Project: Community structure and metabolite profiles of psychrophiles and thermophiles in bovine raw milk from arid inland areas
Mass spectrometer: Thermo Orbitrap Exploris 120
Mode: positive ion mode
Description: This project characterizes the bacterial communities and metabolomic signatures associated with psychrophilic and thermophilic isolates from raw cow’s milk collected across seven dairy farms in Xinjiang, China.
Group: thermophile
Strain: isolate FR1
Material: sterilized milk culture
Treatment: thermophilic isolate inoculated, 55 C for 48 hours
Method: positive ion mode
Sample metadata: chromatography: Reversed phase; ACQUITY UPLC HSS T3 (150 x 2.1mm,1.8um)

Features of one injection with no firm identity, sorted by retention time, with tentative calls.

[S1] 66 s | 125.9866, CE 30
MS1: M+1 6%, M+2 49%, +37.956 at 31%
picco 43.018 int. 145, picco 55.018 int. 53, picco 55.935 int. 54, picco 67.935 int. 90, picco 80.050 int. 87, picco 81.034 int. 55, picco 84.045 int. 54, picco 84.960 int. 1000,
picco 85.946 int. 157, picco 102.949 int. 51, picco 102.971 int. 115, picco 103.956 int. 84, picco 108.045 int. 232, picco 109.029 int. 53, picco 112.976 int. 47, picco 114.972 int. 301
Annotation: Reads as inorganic or metal-containing ion.

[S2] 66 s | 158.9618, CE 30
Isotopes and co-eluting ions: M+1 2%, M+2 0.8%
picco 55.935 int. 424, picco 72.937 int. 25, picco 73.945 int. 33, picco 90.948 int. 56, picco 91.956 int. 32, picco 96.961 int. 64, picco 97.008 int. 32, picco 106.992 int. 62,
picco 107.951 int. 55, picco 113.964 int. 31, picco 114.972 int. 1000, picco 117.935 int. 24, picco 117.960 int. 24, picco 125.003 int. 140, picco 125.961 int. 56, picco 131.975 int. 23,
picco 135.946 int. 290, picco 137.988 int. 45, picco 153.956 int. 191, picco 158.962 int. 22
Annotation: Reads as inorganic or metal-containing ion.

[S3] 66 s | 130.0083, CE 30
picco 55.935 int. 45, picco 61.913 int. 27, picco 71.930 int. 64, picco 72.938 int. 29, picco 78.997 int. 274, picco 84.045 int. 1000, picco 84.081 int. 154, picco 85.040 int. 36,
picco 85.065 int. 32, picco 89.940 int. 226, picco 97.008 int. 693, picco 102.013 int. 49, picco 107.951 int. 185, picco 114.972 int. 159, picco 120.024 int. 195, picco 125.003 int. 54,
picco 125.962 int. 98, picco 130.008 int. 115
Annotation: Likely aluminium adduct ion: AlC3H5NO3+. The spectrum may be mixed.

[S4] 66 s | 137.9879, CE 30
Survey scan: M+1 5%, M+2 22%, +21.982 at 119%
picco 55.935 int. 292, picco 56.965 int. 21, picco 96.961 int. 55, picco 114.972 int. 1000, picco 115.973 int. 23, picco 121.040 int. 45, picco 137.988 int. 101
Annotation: Reads as inorganic or metal-containing ion.

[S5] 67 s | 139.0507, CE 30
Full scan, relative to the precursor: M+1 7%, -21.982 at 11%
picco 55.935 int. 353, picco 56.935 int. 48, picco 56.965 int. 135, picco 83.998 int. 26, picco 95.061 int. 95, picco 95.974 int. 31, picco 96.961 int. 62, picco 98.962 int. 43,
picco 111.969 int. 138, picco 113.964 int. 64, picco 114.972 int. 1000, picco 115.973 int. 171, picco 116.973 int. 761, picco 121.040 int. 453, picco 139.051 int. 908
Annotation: Ion C6H7N2O2+, likely [M+H]+ of C6H6N2O2; structure open. Much of the strong signal is not assigned to this ion.

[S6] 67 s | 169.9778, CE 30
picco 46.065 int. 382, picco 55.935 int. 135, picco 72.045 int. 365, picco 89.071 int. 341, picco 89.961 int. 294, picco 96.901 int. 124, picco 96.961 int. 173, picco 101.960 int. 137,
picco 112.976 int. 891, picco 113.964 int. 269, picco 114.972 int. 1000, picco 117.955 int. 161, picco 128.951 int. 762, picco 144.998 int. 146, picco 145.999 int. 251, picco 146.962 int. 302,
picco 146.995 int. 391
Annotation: Reads as inorganic or metal-containing ion. The spectrum may be mixed.

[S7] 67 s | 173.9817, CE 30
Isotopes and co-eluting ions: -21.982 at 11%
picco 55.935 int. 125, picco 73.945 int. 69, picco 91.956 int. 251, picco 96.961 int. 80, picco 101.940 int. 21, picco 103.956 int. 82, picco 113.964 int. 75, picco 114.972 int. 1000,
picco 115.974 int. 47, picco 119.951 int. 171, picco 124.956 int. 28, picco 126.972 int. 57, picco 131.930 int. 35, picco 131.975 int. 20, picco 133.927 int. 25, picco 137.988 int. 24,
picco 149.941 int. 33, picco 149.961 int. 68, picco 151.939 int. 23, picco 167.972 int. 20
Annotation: Reads as inorganic or metal-containing ion.

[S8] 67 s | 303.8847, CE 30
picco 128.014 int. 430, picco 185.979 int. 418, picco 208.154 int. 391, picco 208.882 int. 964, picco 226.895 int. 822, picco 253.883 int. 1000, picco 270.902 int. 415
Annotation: Reads as inorganic or metal-containing ion.

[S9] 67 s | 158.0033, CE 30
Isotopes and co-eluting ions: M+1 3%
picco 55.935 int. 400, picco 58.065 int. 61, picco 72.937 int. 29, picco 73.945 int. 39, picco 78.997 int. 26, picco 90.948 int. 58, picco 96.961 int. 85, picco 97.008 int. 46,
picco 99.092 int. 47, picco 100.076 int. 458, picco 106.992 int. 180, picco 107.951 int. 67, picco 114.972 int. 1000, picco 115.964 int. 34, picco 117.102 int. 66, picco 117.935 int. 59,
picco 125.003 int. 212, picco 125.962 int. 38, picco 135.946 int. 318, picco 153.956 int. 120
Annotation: Reads as inorganic or metal-containing ion.

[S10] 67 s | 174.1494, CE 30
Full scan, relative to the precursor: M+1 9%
picco 46.065 int. 29 "C2H8N+", picco 60.081 int. 97 "C3H10N+", picco 69.070 int. 78 "C5H9+", picco 71.061 int. 9, picco 73.065 int. 15 "C4H9O+", picco 87.044 int. 12 "C4H7O2+", picco 91.956 int. 6, picco 97.065 int. 28 "C6H9O+",
picco 100.076 int. 20 "C5H10NO+", picco 114.972 int. 16, picco 115.076 int. 20 "C6H11O2+", picco 115.085 int. 7, picco 115.975 int. 10, picco 116.071 int. 24 "C5H10NO2+", picco 133.008 int. 12, picco 133.098 int. 7,
picco 133.927 int. 6, picco 151.019 int. 6, picco 174.149 int. 1000 "C9H20NO2+ (precursor)"
Annotation: The ion is C9H20NO2+.
Ranked candidates: Muscarine, CC1OC(C[N+](C)(C)C)CC1O as [M]+: 0.21 | 5-carboxypentyl(trimethyl)azanium, C[N+](C)(C)CCCCCC(=O)O as [M]+: 0.03 | CC(CCCC(=O)[O-])[N+](C)(C)C as [M+H]+ (in silico): 0.03 | something else: 0.73

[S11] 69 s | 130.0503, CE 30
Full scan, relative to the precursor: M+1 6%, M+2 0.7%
picco 84.045 int. 1000 "C4H6NO+", picco 85.048 int. 30, picco 97.008 int. 20, picco 130.050 int. 282 "C5H8NO3+ (precursor)"
Annotation: Ion C5H8NO3+, likely [M+H]+ of C5H7NO3; structure open.
Ranked candidates for C5H7NO3 [M+H]+: Pyroglutamic acid, O=C1CCC(C(=O)O)N1: 0.14 | 2-methylidene-1,3-oxazolidine-4-carboxylic acid, C=C1NC(C(=O)O)CO1: 0.03 | something else: 0.83

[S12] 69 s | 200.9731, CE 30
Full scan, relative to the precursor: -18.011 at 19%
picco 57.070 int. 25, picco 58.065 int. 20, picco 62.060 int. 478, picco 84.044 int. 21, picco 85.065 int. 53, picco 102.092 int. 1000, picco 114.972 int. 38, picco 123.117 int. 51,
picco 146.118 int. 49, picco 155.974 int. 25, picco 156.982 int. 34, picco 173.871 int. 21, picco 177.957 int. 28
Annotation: Reads as inorganic or metal-containing ion. This scan alone may not settle the call.

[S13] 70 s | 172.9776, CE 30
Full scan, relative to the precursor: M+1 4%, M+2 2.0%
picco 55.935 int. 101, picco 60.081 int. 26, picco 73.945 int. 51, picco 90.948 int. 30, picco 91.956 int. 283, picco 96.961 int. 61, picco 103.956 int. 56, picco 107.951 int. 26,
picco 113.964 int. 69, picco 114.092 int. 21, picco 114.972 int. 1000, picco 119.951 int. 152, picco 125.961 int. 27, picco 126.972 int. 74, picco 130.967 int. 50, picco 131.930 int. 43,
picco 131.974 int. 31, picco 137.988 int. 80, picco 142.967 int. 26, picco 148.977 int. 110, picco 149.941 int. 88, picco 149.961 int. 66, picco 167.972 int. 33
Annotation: Reads as inorganic or metal-containing ion.

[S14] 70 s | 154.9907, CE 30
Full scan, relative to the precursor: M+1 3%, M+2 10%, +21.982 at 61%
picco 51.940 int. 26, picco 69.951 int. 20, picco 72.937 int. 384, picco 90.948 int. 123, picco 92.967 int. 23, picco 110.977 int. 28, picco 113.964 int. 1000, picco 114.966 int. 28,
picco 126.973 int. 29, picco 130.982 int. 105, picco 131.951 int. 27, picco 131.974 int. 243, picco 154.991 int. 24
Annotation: Reads as inorganic or metal-containing ion.

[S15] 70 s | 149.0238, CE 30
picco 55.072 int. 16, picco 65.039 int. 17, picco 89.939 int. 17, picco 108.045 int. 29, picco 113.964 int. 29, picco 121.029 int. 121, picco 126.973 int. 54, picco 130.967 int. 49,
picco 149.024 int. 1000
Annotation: The ion is C8H5O3+. Possibly formed in the source. The spectrum may be mixed.
